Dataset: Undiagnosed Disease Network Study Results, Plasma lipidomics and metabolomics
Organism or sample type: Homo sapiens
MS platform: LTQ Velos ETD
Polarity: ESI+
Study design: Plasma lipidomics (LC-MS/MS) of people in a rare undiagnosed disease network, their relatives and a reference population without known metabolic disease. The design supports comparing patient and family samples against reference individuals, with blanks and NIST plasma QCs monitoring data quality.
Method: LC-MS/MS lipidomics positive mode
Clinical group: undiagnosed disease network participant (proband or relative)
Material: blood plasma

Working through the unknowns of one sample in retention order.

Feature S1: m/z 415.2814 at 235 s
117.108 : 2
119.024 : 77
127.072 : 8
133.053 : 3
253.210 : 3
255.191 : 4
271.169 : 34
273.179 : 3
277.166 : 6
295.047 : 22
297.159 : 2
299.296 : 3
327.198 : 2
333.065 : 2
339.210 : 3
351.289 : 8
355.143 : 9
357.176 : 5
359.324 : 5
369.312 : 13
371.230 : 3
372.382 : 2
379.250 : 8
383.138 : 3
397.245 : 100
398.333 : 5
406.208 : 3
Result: Ion formula probably C24H40NaO4+. This ion alone may not settle the call. Much of the strong signal is not assigned to this ion.

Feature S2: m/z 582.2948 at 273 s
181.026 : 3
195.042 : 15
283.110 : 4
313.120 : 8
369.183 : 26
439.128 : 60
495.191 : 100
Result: Ranked ion formulas (unconfirmed): C35H40N3O5+ 0.14. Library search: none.

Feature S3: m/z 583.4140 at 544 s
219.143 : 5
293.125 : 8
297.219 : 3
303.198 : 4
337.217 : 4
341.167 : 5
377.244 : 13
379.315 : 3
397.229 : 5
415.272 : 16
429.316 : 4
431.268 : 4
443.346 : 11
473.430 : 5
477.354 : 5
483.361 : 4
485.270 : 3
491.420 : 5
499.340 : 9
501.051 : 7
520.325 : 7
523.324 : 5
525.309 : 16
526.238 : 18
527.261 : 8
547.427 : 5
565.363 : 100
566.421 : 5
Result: Ion formula probably C40H55O3+. This scan alone may not settle the call. Much of the strong signal is not assigned to this ion.
